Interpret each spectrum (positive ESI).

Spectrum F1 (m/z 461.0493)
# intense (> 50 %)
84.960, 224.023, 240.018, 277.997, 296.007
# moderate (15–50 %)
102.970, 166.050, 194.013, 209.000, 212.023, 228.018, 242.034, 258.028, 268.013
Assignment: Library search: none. No formula scored well. tR 2.2 min.

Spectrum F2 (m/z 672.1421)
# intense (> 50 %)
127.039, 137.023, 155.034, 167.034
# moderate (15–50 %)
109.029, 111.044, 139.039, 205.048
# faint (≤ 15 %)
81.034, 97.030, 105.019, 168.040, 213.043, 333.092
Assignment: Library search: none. No formula scored well. Low-mass fragments fit 105.019 C3H5O4+, 97.030 C5H5O2+. tR 2.5 min.

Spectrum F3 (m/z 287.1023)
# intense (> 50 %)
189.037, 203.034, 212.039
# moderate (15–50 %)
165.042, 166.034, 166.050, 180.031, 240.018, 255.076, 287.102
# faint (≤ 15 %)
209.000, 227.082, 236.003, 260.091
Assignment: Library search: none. No formula scored well. Losses from the precursor: HCN to 260.091, CH4O to 255.076, C2H4O2 to 227.082. tR 2.5 min.

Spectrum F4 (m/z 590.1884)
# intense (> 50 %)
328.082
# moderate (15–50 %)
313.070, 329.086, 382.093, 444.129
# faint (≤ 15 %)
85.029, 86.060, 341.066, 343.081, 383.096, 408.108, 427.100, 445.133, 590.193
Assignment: Tentative composition C28H32NO13+. tR 2.5 min.
Fragment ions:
- 85.029 C4H5O2+
- 86.060 C4H8NO+
- 313.070 C17H13O6+
- 328.082 C17H14NO6+
- 341.066 C18H13O7+
- 343.081 C18H15O7+
- 382.093 C20H16NO7+
- 408.108 C22H18NO7+ (loss of C6H14O6)
- 427.100 C22H19O9+ (loss of C6H13NO4)
- 444.129 C22H22NO9+ (loss of C6H10O4)
- 590.193 C28H32NO13+ precursor

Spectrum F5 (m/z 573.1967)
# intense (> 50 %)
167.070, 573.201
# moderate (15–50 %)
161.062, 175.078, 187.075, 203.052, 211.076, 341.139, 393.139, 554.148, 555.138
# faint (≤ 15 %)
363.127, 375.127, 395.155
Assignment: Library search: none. No formula scored well. tR 2.6 min.

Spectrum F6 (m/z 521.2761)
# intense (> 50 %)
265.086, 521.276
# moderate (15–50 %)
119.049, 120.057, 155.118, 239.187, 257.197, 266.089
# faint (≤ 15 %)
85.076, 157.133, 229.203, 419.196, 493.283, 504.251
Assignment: Tentative composition C29H37N4O5+. tR 2.4 min.
Fragment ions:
- 85.076 C4H9N2+
- 119.049 C8H7O+
- 120.057 C8H8O+•
- 155.118 C8H15N2O+
- 157.133 C8H17N2O+
- 229.203 C11H25N4O+
- 239.187 C12H23N4O+
- 257.197 C12H25N4O2+
- 265.086 C17H13O3+
- 419.196 C25H27N2O4+ (loss of C4H10N2O)
- 493.283 C28H37N4O4+ (loss of CO)
- 504.251 C29H34N3O5+ (loss of NH3)
- 521.276 C29H37N4O5+ precursor

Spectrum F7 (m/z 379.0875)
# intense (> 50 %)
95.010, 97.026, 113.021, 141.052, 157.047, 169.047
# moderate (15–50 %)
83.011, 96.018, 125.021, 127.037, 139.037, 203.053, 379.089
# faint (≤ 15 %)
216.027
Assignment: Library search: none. No formula scored well. Low-mass fragments fit 96.018 C3H2N3O+. tR 2.4 min.

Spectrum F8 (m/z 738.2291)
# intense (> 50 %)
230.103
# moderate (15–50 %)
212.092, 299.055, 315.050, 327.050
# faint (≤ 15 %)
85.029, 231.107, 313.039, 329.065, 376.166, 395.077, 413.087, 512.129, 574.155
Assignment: C33H40NO18+; most likely C33H39NO18 as [M+H]+. No structure assigned. tR 2.3 min.
Fragment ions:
- 85.029 C4H5O2+
- 212.092 C10H14NO4+
- 230.103 C10H16NO5+
- 299.055 C16H11O6+
- 313.039 C9H13O12+
- 315.050 C16H11O7+
- 327.050 C17H11O7+
- 329.065 C17H13O7+
- 376.166 C24H24O4+•
- 395.077 C21H15O8+
- 413.087 C21H17O9+
- 574.155 C27H28NO13+ (loss of C6H12O5)

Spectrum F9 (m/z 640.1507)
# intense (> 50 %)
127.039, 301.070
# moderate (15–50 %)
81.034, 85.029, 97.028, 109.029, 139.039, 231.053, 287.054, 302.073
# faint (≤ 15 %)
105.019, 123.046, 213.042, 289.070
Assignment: Tentative composition C27H30NO17+. tR 2.5 min.
Fragment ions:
- 81.034 C5H5O+
- 85.029 C4H5O2+
- 97.028 C5H5O2+
- 109.029 C6H5O2+
- 127.039 C6H7O3+
- 139.039 C7H7O3+
- 213.042 C12H7NO3+•
- 231.053 C12H9NO4+•
- 287.054 C15H11O6+
- 289.070 C15H13O6+
- 301.070 C16H13O6+

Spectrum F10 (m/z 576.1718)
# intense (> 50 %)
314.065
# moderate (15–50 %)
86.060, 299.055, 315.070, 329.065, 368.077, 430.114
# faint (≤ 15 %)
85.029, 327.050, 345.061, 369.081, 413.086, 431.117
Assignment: Tentative composition C27H30NO13+. Another ion of the same compound would help confirm this. tR 2.2 min.
Fragment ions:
- 85.029 C4H5O2+
- 86.060 C4H8NO+
- 299.055 C16H11O6+
- 314.065 C16H12NO6+
- 327.050 C17H11O7+
- 329.065 C17H13O7+
- 345.061 C17H13O8+
- 368.077 C19H14NO7+
- 413.086 C21H17O9+ (loss of C6H13NO4)
- 430.114 C21H20NO9+ (loss of C6H10O4)

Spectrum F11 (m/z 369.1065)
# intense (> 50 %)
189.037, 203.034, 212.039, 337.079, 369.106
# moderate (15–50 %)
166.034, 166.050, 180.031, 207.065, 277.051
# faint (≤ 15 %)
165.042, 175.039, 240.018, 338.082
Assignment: C17H18N2NaO6+; most likely C17H18N2O6 as [M+Na]+. No structure assigned. Another ion of the same compound would help confirm this. tR 2.5 min.
Fragment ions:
- 165.042 C9H6N2Na+
- 166.034 C4H8NO6+
- 166.050 C8H8NO3+
- 175.039 C10H7O3+ (loss of C7H11N2NaO3)
- 189.037 C5H10NaO6+ (loss of C12H8N2)
- 203.034 C11H7O4+ (loss of C6H11N2NaO2)
- 207.065 C11H11O4+ (loss of C6H7N2NaO2)
- 277.051 C17H9O4+ (loss of H9N2NaO2)
- 337.079 C16H14N2NaO5+ (loss of CH4O)
- 369.106 C17H18N2NaO6+ precursor

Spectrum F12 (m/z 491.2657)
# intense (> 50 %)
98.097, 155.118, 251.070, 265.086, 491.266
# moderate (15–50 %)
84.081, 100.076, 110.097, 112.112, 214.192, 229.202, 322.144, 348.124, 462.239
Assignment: C28H35N4O4+; most likely C28H34N4O4 as [M+H]+. No structure assigned. A better scan would help confirm this. tR 2.0 min.
Fragment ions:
- 84.081 C5H10N+
- 98.097 C6H12N+
- 100.076 C5H10NO+
- 110.097 C7H12N+
- 112.112 C7H14N+
- 155.118 C8H15N2O+
- 214.192 C11H24N3O+
- 229.202 C11H25N4O+
- 251.070 C16H11O3+
- 265.086 C17H13O3+
- 322.144 C20H20NO3+ (loss of C8H15N3O)
- 348.124 C21H18NO4+ (loss of C7H17N3)
- 462.239 C27H32N3O4+ (loss of CH3N)
- 491.266 C28H35N4O4+ precursor

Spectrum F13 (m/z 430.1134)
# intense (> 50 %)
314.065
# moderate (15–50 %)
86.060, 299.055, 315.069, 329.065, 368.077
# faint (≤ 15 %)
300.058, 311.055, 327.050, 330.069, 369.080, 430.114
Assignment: C21H20NO9+; most likely C21H19NO9 as [M+H]+. No structure assigned. tR 2.2 min.
Fragment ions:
- 86.060 C4H8NO+
- 299.055 C16H11O6+ (loss of C5H9NO3)
- 311.055 C17H11O6+ (loss of C4H9NO3)
- 314.065 C16H12NO6+ (loss of C5H8O3)
- 327.050 C17H11O7+ (loss of C4H9NO2)
- 329.065 C17H13O7+ (loss of C4H7NO2)
- 368.077 C19H14NO7+ (loss of C2H6O2)
- 430.114 C21H20NO9+ precursor

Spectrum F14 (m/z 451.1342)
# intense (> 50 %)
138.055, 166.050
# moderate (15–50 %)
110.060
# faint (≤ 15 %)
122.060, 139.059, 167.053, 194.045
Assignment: Tentative composition C20H23N2O10+. tR 2.0 min.
Ranked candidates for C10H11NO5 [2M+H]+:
- HDMBOA, COc1ccc2c(c1)OC(O)C(=O)N2OC (0.30)
- 4-hydroxy-2,7-dimethoxy-1,4-benzoxazin-3-one, COc1ccc2c(c1)OC(OC)C(=O)N2O (0.14)
- none of these (0.56)
Fragment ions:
- 110.060 C6H8NO+
- 122.060 C7H8NO+
- 138.055 C7H8NO2+
- 166.050 C8H8NO3+
- 194.045 C9H8NO4+

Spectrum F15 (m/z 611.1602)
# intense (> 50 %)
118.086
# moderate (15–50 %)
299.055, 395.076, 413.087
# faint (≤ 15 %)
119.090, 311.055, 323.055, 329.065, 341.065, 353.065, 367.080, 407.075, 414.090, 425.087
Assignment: The ion is C27H31O16+. Some main peaks are unassigned, so the spectrum may be mixed. tR 2.3 min.

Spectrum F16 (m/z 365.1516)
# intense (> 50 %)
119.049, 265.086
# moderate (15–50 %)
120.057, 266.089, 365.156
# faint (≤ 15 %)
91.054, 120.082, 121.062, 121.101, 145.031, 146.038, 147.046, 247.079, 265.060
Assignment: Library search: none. No formula scored well. Low-mass fragments fit 121.101 C9H13+, 91.054 C7H7+. tR 2.2 min.

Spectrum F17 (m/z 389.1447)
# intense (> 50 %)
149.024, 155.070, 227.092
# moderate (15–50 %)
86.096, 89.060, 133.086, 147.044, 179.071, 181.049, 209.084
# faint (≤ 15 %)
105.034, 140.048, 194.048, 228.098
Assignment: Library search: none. No formula scored well. Losses from the precursor: C6H10O5 to 227.092. Low-mass fragments fit 89.060 C4H9O2+, 86.096 C5H12N+. Often a marker: 89.060 (polyethylene glycol unit), 86.096 (leucine or isoleucine immonium); isomers are possible. tR 1.9 min.

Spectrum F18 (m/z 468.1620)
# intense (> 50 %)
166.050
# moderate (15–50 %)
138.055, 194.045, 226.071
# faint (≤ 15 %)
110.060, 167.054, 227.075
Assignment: Tentatively HDMBOA, COc1ccc2c(c1)OC(O)C(=O)N2OC (C10H11NO5, [2M+NH4]+). Another ion of the same compound would help confirm this. tR 1.9 min.
Fragment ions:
- 110.060 C6H8NO+
- 138.055 C7H8NO2+
- 166.050 C8H8NO3+
- 194.045 C9H8NO4+
- 226.071 C10H12NO5+

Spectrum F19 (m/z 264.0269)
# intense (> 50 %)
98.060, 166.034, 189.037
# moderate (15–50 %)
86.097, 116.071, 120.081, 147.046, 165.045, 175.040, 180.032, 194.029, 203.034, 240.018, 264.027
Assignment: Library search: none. No formula scored well. Low-mass fragments fit 116.071 C5H10NO2+. tR 1.9 min.

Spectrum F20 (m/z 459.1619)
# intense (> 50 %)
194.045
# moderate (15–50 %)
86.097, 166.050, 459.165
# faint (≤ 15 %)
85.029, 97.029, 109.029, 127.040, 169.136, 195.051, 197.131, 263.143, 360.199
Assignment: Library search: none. No formula scored well. Low-mass fragments fit 109.029 C6H5O2+, 97.029 C5H5O2+, 86.097 C5H12N+, 85.029 C4H5O2+. Often a marker: 86.097 (leucine or isoleucine immonium); isomers are possible. tR 2.4 min.

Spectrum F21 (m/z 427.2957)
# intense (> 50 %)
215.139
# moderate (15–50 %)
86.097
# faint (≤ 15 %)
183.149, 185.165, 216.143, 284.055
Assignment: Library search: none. Ranked ion formulas (unconfirmed): C26H39N2O3+ (score 0.45, explains 70%). Low-mass fragments fit 86.097 C5H12N+. Often a marker: 86.097 (leucine or isoleucine immonium); isomers are possible. tR 2.3 min.

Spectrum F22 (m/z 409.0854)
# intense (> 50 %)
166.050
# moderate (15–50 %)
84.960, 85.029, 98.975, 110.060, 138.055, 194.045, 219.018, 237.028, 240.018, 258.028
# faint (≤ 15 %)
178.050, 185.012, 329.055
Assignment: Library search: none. Ranked ion formulas (unconfirmed): C21H17N2O5S+ (score 0.19, explains 95%). Low-mass fragments fit 85.029 C4H5O2+. tR 2.1 min.

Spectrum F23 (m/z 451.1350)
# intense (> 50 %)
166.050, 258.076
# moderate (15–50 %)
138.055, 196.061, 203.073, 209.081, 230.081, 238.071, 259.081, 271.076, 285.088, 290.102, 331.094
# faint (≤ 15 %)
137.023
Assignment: Tentative composition C20H23N2O10+. tR 2.4 min.
Fragment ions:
- 137.023 C7H5O3+
- 138.055 C7H8NO2+
- 166.050 C8H8NO3+
- 196.061 C9H10NO4+
- 203.073 C15H9N+•
- 209.081 C11H13O4+
- 230.081 C13H12NO3+
- 238.071 C11H12NO5+
- 258.076 C14H12NO4+ (loss of C6H11NO6)
- 285.088 C15H13N2O4+ (loss of C5H10O6)
- 290.102 C15H16NO5+ (loss of C5H7NO5)
- 331.094 C16H15N2O6+ (loss of C4H8O4)

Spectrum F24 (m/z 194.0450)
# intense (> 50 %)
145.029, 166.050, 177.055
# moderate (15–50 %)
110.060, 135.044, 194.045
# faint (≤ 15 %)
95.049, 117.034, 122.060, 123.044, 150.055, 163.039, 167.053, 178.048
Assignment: The ion is C9H8NO4+. tR 2.4 min.

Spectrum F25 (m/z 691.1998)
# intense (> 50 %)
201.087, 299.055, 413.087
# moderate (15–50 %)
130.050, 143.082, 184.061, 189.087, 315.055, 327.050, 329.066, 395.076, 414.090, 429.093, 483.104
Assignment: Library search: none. No formula scored well. Low-mass fragments fit 130.050 C5H8NO3+. tR 2.5 min.

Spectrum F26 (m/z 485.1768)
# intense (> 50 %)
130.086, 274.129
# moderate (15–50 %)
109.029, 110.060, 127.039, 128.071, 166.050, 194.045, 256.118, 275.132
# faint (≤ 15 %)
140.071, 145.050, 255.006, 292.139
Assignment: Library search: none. Ranked ion formulas (unconfirmed): C21H29N2O11+ (score 0.18, explains 96%). tR 2.0 min.

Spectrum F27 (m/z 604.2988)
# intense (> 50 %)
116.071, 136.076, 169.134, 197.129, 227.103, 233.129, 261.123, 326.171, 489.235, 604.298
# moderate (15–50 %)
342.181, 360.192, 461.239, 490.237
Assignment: Likely beta-casochemotide-1, CC(C)C(NC(=O)C1CCCN1C(=O)C(N)Cc1ccc(O)cc1)C(=O)NC(CCC(=O)O)C(=O)N1CCCC1C(=O)O or a close isomer (C29H41N5O9, [M+H]+). tR 2.0 min.
Ranked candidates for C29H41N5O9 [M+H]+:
- beta-casochemotide-1, CC(C)C(NC(=O)C1CCCN1C(=O)C(N)Cc1ccc(O)cc1)C(=O)NC(CCC(=O)O)C(=O)N1CCCC1C(=O)O (0.78)
- none of these (0.22)
Fragment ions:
- 116.071 C5H10NO2+
- 136.076 C8H10NO+
- 169.134 C9H17N2O+
- 197.129 C10H17N2O2+
- 227.103 C10H15N2O4+
- 233.129 C13H17N2O2+
- 261.123 C14H17N2O3+
- 326.171 C15H24N3O5+
- 342.181 C19H24N3O3+
- 360.192 C19H26N3O4+
- 461.239 C23H33N4O6+ (loss of C6H9NO3)
- 489.235 C24H33N4O7+ (loss of C5H9NO2)
- 604.298 C29H42N5O9+ precursor

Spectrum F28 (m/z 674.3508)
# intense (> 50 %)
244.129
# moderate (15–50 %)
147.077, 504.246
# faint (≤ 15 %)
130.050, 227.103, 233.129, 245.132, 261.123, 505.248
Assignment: Tentatively CC(N)C(=O)NC(C(=O)N1CCCC1C(=O)NC(Cc1ccc(O)cc1)C(=O)N1CCCC1C(=O)NC(CCC(N)=O)C(=O)O)C(C)C or a related isomer (C32H47N7O9, [M+H]+). tR 1.9 min.
Ranked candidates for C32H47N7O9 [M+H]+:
- CC(N)C(=O)NC(C(=O)N1CCCC1C(=O)NC(Cc1ccc(O)cc1)C(=O)N1CCCC1C(=O)NC(CCC(N)=O)C(=O)O)C(C)C (0.51)
- none of these (0.49)
Fragment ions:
- 130.050 C5H8NO3+
- 147.077 C5H11N2O3+
- 233.129 C13H17N2O2+
- 261.123 C14H17N2O3+
- 504.246 C24H34N5O7+ (loss of C8H14N2O2)

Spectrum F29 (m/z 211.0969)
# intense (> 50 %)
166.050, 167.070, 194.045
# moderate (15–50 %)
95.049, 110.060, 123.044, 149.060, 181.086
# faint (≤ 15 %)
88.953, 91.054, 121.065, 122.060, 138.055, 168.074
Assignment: The ion is C11H15O4+. Some main peaks are unassigned, so the spectrum may be mixed. tR 2.5 min.

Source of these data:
Organism: Zea mays
Instrument: Q-Exactive
Preparation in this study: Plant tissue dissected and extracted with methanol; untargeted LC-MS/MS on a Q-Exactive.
Treatment: untreated control
Extract: methanol
Material: corn plant tissue
Study: Corn-Bacillus Interaction V
Keywords: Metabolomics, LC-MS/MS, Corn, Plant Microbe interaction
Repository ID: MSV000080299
